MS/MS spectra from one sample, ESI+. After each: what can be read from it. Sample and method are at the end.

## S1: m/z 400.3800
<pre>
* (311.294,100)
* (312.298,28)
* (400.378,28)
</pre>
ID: [M]+ of C24H50NO3; a weak lead is 2-hydroxyethyl-dimethyl-(2-octadecanoyloxyethyl)azanium, CCCCCCCCCCCCCCCCCC(=O)OCC[N+](C)(C)CCO or something close to it. Retention 6.1 min.
Structure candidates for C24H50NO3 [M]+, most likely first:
- 2-hydroxyethyl-dimethyl-(2-octadecanoyloxyethyl)azanium, CCCCCCCCCCCCCCCCCC(=O)OCC[N+](C)(C)CCO (0.59)
- none of these (0.41)

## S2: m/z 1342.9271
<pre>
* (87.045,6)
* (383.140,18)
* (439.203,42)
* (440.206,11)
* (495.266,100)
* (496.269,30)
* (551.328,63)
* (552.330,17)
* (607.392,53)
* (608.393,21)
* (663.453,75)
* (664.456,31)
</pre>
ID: Ion formula probably C84H130NO8P2+. Another ion of the same compound would help confirm this. Some main peaks are unassigned, so the spectrum may be mixed. Retention 6.1 min.

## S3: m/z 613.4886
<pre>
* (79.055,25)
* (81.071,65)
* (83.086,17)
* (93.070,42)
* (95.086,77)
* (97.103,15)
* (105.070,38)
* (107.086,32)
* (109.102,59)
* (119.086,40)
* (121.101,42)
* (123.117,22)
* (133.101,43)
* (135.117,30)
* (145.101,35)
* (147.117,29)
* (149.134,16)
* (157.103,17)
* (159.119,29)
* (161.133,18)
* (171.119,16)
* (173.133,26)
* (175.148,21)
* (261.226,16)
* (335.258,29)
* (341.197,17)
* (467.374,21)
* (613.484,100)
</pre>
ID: Small ions: 109.102 C8H13+, 95.086 C7H11+, 81.071 C6H9+. Candidate ion formulas, none certain: C33H65N4O6+ (score 0.09, explains 95%). Retention 6.1 min.

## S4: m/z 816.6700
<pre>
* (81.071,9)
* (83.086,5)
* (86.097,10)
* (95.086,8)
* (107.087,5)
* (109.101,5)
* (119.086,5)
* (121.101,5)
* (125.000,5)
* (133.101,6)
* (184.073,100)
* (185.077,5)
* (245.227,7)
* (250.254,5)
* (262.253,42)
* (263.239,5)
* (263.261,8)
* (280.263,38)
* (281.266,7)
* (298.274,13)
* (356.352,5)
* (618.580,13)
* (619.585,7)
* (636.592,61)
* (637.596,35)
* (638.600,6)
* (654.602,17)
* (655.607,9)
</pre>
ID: Small ions: 95.086 C7H11+, 86.097 C5H12N+, 81.071 C6H9+. Retention 6.1 min.

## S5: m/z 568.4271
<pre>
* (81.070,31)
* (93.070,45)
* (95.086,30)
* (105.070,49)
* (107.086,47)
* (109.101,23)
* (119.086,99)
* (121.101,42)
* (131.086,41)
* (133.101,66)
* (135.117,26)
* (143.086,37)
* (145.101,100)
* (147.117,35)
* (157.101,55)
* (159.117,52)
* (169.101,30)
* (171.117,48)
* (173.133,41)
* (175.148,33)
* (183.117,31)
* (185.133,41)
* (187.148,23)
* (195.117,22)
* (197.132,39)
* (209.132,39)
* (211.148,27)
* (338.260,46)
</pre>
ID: Small ions: 145.101 C11H13+, 133.101 C10H13+, 119.086 C9H11+. Candidate ion formulas, none certain: C38H54N3O+ (score 0.11, explains 100%). Retention 6.1 min.

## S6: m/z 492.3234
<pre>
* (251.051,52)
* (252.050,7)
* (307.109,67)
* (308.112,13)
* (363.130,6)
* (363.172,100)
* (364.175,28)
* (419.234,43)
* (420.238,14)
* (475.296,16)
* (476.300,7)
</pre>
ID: Precursor loses NH3 to 475.296. [M+NH4]+ of C28H43O4P; best candidate, uncertain: bis(2,4-ditert-butylphenyl) hydrogen phosphate, CC(C)(C)c1ccc(OP(=O)(O)Oc2ccc(C(C)(C)C)cc2C(C)(C)C)c(C(C)(C)C)c1. Class: Organic phosphoric acids and derivatives. Retention 6.2 min.
Structure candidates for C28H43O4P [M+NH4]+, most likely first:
- bis(2,4-ditert-butylphenyl) hydrogen phosphate, CC(C)(C)c1ccc(OP(=O)(O)Oc2ccc(C(C)(C)C)cc2C(C)(C)C)c(C(C)(C)C)c1 (0.63)
- bis(2,6-ditert-butylphenyl) hydrogen phosphate, CC(C)(C)c1cccc(C(C)(C)C)c1OP(=O)(O)Oc1c(C(C)(C)C)cccc1C(C)(C)C (0.04)
- bis(3,5-ditert-butylphenyl) hydrogen phosphate, CC(C)(C)c1cc(OP(=O)(O)Oc2cc(C(C)(C)C)cc(C(C)(C)C)c2)cc(C(C)(C)C)c1 (0.03)
- none of these (0.30)

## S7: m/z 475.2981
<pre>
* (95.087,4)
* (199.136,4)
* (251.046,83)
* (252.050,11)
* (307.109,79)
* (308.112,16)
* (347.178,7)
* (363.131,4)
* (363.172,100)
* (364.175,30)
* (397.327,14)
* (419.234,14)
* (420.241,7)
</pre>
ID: Fragment formulas: 419.234 C24H36O4P+, 363.172 C20H28O4P+, 307.109 C16H20O4P+, 251.046 C12H12O4P+. Likely formula C28H43O4P ([M+H]+, ion C28H44O4P+). Retention 6.2 min.
Structure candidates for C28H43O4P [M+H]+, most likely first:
- bis(2,4-ditert-butylphenyl) hydrogen phosphate, CC(C)(C)c1ccc(OP(=O)(O)Oc2ccc(C(C)(C)C)cc2C(C)(C)C)c(C(C)(C)C)c1 (0.30)
- bis(2,6-ditert-butylphenyl) hydrogen phosphate, CC(C)(C)c1cccc(C(C)(C)C)c1OP(=O)(O)Oc1c(C(C)(C)C)cccc1C(C)(C)C (0.07)
- CC(C)(C)CC(C)(C)c1ccc(OP(=O)(O)Oc2ccc(C(C)(C)CC(C)(C)C)cc2)cc1 (0.04)
- bis(3,5-ditert-butylphenyl) hydrogen phosphate, CC(C)(C)c1cc(OP(=O)(O)Oc2cc(C(C)(C)C)cc(C(C)(C)C)c2)cc(C(C)(C)C)c1 (0.03)
- none of these (0.56)

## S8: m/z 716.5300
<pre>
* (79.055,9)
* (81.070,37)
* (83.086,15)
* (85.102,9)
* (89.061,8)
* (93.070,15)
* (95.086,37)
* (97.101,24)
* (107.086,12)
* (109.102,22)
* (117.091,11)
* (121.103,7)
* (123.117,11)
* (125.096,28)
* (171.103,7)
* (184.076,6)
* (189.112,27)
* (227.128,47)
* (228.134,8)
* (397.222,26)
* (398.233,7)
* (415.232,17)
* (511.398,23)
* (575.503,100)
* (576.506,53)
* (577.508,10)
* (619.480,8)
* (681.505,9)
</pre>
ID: Main product ions: 575.503 C37H67O4+, 227.128 C12H19O4+, 95.086 C7H11+, 81.070 C6H9+. Ion formula probably C39H74NO10+. Retention 6.2 min.

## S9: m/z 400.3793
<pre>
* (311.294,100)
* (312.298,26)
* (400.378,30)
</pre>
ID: [M]+ of C24H50NO3; a weak lead is 2-hydroxyethyl-dimethyl-(2-octadecanoyloxyethyl)azanium, CCCCCCCCCCCCCCCCCC(=O)OCC[N+](C)(C)CCO or something close to it. Retention 6.3 min.
Structure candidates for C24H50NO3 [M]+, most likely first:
- 2-hydroxyethyl-dimethyl-(2-octadecanoyloxyethyl)azanium, CCCCCCCCCCCCCCCCCC(=O)OCC[N+](C)(C)CCO (0.59)
- none of these (0.41)

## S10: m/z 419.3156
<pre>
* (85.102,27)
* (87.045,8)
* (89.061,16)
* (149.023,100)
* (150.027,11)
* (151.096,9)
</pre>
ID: Fragments: 151.096 C6H15O4+, 149.023 C8H5O3+, 85.102 C6H13+. [M+H]+ of C26H42O4; a weak lead is Diisononyl phthalate, CC(C)CCCCCCOC(=O)c1ccccc1C(=O)OCCCCCCC(C)C or something close to it. Class: Benzene and substituted derivatives. Retention 6.3 min.
Structure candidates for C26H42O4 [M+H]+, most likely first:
- Diisononyl phthalate, CC(C)CCCCCCOC(=O)c1ccccc1C(=O)OCCCCCCC(C)C (0.61)
- Bis(3,5,5-trimethylhexyl) phthalate, CC(CCOC(=O)c1ccccc1C(=O)OCCC(C)CC(C)(C)C)CC(C)(C)C (0.04)
- none of these (0.35)

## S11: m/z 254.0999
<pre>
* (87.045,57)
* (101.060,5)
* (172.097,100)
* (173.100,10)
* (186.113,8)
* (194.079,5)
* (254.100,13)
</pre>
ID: Fragment formulas: 186.113 C9H16NO3+, 172.097 C8H14NO3+, 87.045 C4H7O2+. [M+Na]+ of C10H17NO5; best candidate, uncertain: 2-[acetyl(2-acetyloxyethyl)amino]ethyl acetate, CC(=O)OCCN(CCOC(C)=O)C(C)=O. Retention 6.3 min.
Structure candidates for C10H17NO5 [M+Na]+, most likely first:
- 2-[acetyl(2-acetyloxyethyl)amino]ethyl acetate, CC(=O)OCCN(CCOC(C)=O)C(C)=O (0.65)
- none of these (0.35)

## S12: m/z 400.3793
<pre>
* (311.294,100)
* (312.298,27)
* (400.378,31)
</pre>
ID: [M]+ of C24H50NO3; a weak lead is 2-hydroxyethyl-dimethyl-(2-octadecanoyloxyethyl)azanium, CCCCCCCCCCCCCCCCCC(=O)OCC[N+](C)(C)CCO or something close to it. Retention 6.4 min.
Structure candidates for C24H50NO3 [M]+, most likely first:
- 2-hydroxyethyl-dimethyl-(2-octadecanoyloxyethyl)azanium, CCCCCCCCCCCCCCCCCC(=O)OCC[N+](C)(C)CCO (0.59)
- none of these (0.41)

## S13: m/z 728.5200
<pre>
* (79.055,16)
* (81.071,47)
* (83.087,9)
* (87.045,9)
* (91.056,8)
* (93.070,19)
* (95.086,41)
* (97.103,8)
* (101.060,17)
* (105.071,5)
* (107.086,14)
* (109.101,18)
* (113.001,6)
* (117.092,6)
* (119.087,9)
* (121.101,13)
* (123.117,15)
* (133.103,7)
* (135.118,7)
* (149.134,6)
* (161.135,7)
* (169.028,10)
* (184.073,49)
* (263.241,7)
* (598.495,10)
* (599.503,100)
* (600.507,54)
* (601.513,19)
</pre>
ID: Fragment formulas: 599.503 C39H67O4+, 184.073 C5H15NO4P+. Ion formula probably C40H75NO8P+. Retention 6.4 min.
Structure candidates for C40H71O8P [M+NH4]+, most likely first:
- CCCCCC=CCC=CCCCCCCCC(=O)OCC(COP(=O)(O)OC)OC(=O)CCCCCCCC=CCC=CCCCCC (0.13)
- none of these (0.87)

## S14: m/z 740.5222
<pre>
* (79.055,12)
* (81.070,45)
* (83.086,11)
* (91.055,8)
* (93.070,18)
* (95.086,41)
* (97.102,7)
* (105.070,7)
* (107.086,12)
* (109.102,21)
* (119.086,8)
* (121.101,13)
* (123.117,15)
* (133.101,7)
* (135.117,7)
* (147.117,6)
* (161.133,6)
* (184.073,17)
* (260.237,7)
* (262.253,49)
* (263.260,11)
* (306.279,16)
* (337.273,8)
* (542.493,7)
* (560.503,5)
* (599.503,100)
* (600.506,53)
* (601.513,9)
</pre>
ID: Precursor loses C2H8NO4P to 599.503. Composition C41H75NO8P+; not identified further. Class: Glycerophospholipids. This scan alone may not settle the call. Retention 6.4 min.

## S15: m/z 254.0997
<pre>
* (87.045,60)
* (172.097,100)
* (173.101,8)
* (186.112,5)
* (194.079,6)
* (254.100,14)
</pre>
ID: Fragment formulas: 194.079 C8H13NNaO3+, 186.112 C9H16NO3+, 172.097 C8H14NO3+, 87.045 C4H7O2+. [M+Na]+ of C10H17NO5; best candidate, uncertain: 2-[acetyl(2-acetyloxyethyl)amino]ethyl acetate, CC(=O)OCCN(CCOC(C)=O)C(C)=O. Class: Carboxylic acids and derivatives. Retention 6.4 min.
Structure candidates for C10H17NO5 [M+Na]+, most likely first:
- 2-[acetyl(2-acetyloxyethyl)amino]ethyl acetate, CC(=O)OCCN(CCOC(C)=O)C(C)=O (0.65)
- none of these (0.35)

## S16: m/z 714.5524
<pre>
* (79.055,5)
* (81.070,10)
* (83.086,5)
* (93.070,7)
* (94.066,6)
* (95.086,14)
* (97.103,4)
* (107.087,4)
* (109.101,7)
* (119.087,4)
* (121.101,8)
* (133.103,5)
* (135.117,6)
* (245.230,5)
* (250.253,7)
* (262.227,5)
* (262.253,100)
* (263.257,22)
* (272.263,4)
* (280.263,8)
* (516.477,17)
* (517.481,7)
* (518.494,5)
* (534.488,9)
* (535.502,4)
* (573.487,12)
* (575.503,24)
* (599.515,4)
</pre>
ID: Main product ions: 575.503 C37H67O4+, 573.487 C37H65O4+, 516.477 C34H62NO2+, 262.253 C18H32N+, 95.086 C7H11+, 81.070 C6H9+. Tentatively the lipid HexCer 34:2;O3 (C40H75NO9, [M+H]+). Retention 6.5 min.

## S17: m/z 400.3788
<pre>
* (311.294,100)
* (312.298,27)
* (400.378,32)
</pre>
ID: Ion formula probably C24H50NO3+. This scan alone may not settle the call. Retention 6.5 min.
Structure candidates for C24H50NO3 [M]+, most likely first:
- 2-hydroxyethyl-dimethyl-(2-octadecanoyloxyethyl)azanium, CCCCCCCCCCCCCCCCCC(=O)OCC[N+](C)(C)CCO (0.33)
- none of these (0.67)

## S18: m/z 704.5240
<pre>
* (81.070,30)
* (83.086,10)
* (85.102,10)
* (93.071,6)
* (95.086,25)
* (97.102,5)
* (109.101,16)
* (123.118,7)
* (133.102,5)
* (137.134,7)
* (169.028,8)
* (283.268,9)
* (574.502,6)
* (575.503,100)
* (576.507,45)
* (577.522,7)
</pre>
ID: Assigned ions: 577.522 C37H69O4+, 575.503 C37H67O4+, 109.101 C8H13+, 95.086 C7H11+, 83.086 C6H11+, 81.070 C6H9+. Likely formula C38H71O8P ([M+NH4]+, ion C38H75NO8P+). Class: Glycerophospholipids. Retention 6.5 min.
Structure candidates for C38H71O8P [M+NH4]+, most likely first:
- CCCCCC=CCC=CCCCCCCCC(=O)OC(COC(=O)CCCCCCCCCCCCCCC)COP(=O)(O)OC (0.30)
- CCCCCC=CCC=CCCCCCCCC(=O)OCC(COP(=O)(O)OC)OC(=O)CCCCCCCCCCCCCCC (in silico) (0.04)
- none of these (0.66)

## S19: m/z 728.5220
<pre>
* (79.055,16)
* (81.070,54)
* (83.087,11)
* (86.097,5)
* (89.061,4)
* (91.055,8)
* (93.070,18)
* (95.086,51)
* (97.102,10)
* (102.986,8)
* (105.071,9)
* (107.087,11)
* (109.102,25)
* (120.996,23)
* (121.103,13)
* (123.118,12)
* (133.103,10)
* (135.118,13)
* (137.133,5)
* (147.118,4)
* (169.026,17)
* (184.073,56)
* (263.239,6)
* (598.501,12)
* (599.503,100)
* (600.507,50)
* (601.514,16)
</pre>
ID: Fragments: 599.503 C39H67O4+, 184.073 C5H15NO4P+, 109.102 C8H13+, 95.086 C7H11+, 93.070 C7H9+, 81.070 C6H9+. Ion formula probably C40H75NO8P+. Retention 6.5 min.

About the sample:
Species: Zea mays
MS platform: Q-Exactive
Health: infected
Method: Q-Exactive LC-MS/MS
Data set: 3D-Maize I
Tags: Maize, Metabolomics, LC-MS/MS
MassIVE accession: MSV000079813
